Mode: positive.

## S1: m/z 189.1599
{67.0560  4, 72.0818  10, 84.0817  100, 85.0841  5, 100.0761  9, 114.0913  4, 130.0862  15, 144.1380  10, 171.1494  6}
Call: Composition C9H21N2O2+; not identified further. This scan alone may not settle the call. (p = 0.98). Elutes at 0.2 min.

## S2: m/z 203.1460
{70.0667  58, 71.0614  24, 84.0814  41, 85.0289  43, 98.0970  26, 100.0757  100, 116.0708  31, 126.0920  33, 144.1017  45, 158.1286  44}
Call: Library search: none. Formula: undetermined. Elutes at 0.3 min.

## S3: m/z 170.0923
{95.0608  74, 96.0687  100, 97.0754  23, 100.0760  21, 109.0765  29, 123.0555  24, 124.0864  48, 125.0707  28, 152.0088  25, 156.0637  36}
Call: Fragments: 125.0707 C6H9N2O+, 124.0864 C6H10N3+, 109.0765 C6H9N2+, 95.0608 C5H7N2+. Tentatively 3-methylhistidine, Cn1cncc1CC(N)C(=O)O (C7H11N3O2, [M+H]+). Likely class: Carboxylic acids and derivatives. (p = 0.69). Elutes at 0.3 min.
Structure candidates for C7H11N3O2 [M+H]+, most likely first: 69% 3-methylhistidine, Cn1cncc1CC(N)C(=O)O | 5% 1-Methyl-L-histidine, Cn1cnc(CC(N)C(=O)O)c1 | 26% none of these

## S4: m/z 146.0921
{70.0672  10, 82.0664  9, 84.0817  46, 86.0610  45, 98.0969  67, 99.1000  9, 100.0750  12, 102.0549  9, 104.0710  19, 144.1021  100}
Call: Composition C5H12N3O2+; not identified further. This scan alone may not settle the call. Much of the strong signal is not assigned to this ion. Elutes at 0.4 min.

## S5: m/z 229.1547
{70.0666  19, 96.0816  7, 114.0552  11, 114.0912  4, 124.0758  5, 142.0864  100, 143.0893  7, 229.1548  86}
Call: Fragments: 142.0864 C7H12NO2+, 124.0758 C7H10NO+, 114.0552 C5H8NO2+, 96.0816 C6H10N+. Tentatively Tmap, CC(C(=O)N1CCCC1C(=O)[O-])[N+](C)(C)C (C11H21N2O3, [M]+). (p = 0.68). Elutes at 0.4 min.
Structure candidates, most likely first: 68% Tmap, CC(C(=O)N1CCCC1C(=O)[O-])[N+](C)(C)C as [M]+ | 3% C[N+](C)(C)CCC(=O)N1CCCC1C(=O)O as [M]+ (in silico) | 29% none of these

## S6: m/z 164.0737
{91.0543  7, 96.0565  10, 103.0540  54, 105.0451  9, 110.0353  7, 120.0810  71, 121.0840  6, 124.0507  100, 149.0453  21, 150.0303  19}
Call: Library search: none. Formula: undetermined. Elutes at 0.5 min.

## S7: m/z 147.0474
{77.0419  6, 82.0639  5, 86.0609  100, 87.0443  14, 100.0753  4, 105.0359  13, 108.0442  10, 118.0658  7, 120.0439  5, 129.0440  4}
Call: Best ion formula, uncertain: C6H11O2S+. The call may need more than this one scan. Much of the strong signal is not assigned to this ion. Elutes at 0.5 min.

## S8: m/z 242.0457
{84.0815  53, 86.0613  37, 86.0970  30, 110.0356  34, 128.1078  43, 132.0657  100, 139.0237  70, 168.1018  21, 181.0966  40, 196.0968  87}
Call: C8H13NNaO4S+; most likely C8H13NO4S as [M+Na]+. No structure assigned. Likely class: Carboxylic acids and derivatives. This ion alone may not settle the call. (p = 0.89). Elutes at 0.5 min.

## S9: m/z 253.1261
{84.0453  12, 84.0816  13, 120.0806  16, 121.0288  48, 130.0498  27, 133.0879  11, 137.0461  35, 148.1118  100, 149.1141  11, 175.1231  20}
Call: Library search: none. Formula: undetermined. Small ions: 130.0498 C5H8NO3+. Elutes at 0.6 min.

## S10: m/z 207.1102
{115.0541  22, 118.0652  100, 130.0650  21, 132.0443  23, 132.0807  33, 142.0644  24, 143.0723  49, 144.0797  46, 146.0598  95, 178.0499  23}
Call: Composition C9H16N2NaO2+; not identified further. This ion alone may not settle the call. Much of the strong signal is not assigned to this ion. Elutes at 0.8 min.

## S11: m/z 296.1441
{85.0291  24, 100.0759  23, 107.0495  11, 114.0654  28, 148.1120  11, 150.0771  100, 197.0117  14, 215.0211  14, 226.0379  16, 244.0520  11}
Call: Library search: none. Formula: undetermined. Small ions: 148.1120 C10H14N+, 107.0495 C7H7O+, 100.0759 C5H10NO+. Elutes at 0.8 min.

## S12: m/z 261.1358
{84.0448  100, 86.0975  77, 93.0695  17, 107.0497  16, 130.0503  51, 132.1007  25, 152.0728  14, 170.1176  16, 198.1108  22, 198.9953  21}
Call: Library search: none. Formula: undetermined. Small ions: 170.1176 C9H16NO2+, 93.0695 C7H9+, 84.0448 C4H6NO+. Possible markers: 84.0448 (glutamate or glutamine fragment). Elutes at 0.8 min.

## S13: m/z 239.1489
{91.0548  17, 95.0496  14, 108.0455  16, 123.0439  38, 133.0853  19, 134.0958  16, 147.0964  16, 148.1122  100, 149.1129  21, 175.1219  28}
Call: Best ion formula, uncertain: C10H23O6+. The call may need more than this one scan. Much of the strong signal is not assigned to this ion. Elutes at 0.8 min.

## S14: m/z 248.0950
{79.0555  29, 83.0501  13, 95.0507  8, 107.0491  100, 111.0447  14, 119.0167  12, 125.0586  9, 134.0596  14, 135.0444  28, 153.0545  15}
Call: Fragment formulas: 153.0545 C8H9O3+, 135.0444 C8H7O2+, 111.0447 C6H7O2+, 107.0491 C7H7O+. Best ion formula, uncertain: C10H18NO4S+. (p = 0.77). Elutes at 1.0 min.

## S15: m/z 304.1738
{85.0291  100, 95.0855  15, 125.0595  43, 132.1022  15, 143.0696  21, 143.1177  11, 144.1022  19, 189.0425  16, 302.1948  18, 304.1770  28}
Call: Peaks explained: 125.0595 C7H9O2+, 85.0291 C4H5O2+. A weak lead: CAR 7:1;O2, C14H25NO6, [M+H]+. (p = 0.64). Elutes at 1.0 min.

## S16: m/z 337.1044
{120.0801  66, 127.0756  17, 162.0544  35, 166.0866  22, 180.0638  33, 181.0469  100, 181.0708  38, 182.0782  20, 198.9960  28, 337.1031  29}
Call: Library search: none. Formula: undetermined. Small ions: 166.0866 C9H12NO2+, 127.0756 C7H11O2+. Elutes at 1.0 min.

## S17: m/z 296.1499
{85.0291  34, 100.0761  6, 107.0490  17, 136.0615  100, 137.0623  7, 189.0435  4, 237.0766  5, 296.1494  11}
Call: Best ion formula, uncertain: C15H22NO5+. This scan alone may not settle the call. Elutes at 1.0 min.

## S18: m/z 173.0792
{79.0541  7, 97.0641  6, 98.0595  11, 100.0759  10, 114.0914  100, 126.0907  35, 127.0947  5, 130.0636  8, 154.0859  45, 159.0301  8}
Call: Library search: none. Formula: undetermined. Small ions: 100.0759 C5H10NO+, 79.0541 C6H7+. Elutes at 1.1 min.

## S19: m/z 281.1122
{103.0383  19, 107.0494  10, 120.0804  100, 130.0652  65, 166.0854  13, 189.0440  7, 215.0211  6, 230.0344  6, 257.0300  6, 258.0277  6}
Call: Best ion formula, uncertain: C13H17N2O5+. This scan alone may not settle the call. (p = 0.89). Elutes at 1.2 min.

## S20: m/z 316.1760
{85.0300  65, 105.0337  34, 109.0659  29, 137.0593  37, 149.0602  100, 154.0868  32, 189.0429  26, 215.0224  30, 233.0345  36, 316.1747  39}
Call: Main product ions: 154.0868 C8H12NO2+, 149.0602 C9H9O2+, 137.0593 C8H9O2+, 105.0337 C7H5O+. Best ion formula, uncertain: C15H26NO6+. (p = 0.57). Elutes at 1.3 min.

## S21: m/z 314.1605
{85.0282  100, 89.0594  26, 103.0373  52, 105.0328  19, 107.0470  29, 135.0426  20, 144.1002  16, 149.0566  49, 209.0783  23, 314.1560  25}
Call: Composition C15H24NO6+; not identified further. This scan alone may not settle the call. Much of the strong signal is not assigned to this ion. Elutes at 1.5 min.

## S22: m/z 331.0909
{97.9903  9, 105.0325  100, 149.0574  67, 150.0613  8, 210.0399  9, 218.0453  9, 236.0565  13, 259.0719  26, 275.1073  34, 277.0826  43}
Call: Probably not a sample metabolite as such: calcium adduct ion, CaC12H21NO7+. (p = 0.54). Elutes at 1.7 min.

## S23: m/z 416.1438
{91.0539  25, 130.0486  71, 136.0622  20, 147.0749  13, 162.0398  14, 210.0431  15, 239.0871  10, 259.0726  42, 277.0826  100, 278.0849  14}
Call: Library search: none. Formula: undetermined. Small ions: 136.0622 C5H6N5+, 91.0539 C7H7+. Possible markers: 136.0622 (protonated adenine), 91.0539 (benzyl or tropylium). Elutes at 1.7 min.

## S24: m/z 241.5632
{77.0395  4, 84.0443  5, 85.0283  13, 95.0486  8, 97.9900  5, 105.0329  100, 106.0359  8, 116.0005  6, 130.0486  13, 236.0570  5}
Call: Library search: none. Formula: undetermined. Elutes at 1.7 min.

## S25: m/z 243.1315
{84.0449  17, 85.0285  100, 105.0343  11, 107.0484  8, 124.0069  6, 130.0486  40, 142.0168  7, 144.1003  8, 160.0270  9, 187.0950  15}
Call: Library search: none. Formula: undetermined. Elutes at 1.8 min.

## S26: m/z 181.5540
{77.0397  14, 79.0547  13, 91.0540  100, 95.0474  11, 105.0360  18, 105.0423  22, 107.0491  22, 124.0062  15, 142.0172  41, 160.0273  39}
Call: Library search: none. Formula: undetermined. Elutes at 1.9 min.

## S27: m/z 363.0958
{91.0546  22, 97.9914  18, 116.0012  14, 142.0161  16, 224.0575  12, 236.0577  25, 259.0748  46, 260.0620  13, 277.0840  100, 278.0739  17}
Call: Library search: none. Formula: undetermined. Small ions: 91.0546 C7H7+. Possible markers: 91.0546 (benzyl or tropylium). Elutes at 1.9 min.

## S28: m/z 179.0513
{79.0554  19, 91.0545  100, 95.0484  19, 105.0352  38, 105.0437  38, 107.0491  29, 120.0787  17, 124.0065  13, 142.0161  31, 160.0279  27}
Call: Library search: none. Formula: undetermined. Small ions: 107.0491 C7H7O+, 91.0545 C7H7+. Possible markers: 91.0545 (benzyl or tropylium). Elutes at 1.9 min.

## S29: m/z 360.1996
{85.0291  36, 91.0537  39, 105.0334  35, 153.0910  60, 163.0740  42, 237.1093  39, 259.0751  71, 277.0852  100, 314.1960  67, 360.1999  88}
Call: Probably not a sample metabolite as such: calcium adduct ion, CaC17H36O3S+. (p = 0.55). Elutes at 2.0 min.

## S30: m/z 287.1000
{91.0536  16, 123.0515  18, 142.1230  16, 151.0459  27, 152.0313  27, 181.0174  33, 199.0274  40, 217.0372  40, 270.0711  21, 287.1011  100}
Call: Composition C13H16N2NaO4+; not identified further. This scan alone may not settle the call. Elutes at 2.1 min.

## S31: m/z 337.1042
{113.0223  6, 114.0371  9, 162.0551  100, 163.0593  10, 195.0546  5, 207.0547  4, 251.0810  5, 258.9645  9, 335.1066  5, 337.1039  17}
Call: Best ion formula, uncertain: C18H18NaO5+. This ion alone may not settle the call. Much of the strong signal is not assigned to this ion. Elutes at 2.1 min.

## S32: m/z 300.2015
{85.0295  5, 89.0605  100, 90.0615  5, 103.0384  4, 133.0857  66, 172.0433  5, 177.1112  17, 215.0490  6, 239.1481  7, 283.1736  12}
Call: Main product ions: 239.1481 C10H23O6+, 133.0857 C6H13O3+, 89.0605 C4H9O2+. [M+NH4]+ of C12H26O7, probably Hexaethylene glycol, OCCOCCOCCOCCOCCOCCO. Likely class: Organooxygen compounds. (p = 0.90). Elutes at 2.1 min.
Structure candidates for C12H26O7 [M+NH4]+, most likely first: 90% Hexaethylene glycol, OCCOCCOCCOCCOCCOCCO | 10% none of these

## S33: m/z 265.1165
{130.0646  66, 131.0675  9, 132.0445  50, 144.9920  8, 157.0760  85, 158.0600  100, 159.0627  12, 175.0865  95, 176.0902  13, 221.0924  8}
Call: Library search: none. Formula: undetermined. Small ions: 157.0760 C10H9N2+. Elutes at 2.2 min.

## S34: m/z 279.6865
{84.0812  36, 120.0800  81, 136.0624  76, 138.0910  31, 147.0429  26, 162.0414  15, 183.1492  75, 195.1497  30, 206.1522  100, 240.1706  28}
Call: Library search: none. Formula: undetermined. Elutes at 2.3 min.

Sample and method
Source: Homo sapiens
MS platform: impact
Preparation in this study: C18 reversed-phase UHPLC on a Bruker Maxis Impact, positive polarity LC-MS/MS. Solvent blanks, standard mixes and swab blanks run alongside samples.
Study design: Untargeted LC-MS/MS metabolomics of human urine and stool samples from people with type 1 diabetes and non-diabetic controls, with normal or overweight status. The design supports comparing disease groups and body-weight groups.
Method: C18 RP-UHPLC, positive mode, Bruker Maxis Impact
Material: Urine
Clinical group: non-type 1 diabetes
Title: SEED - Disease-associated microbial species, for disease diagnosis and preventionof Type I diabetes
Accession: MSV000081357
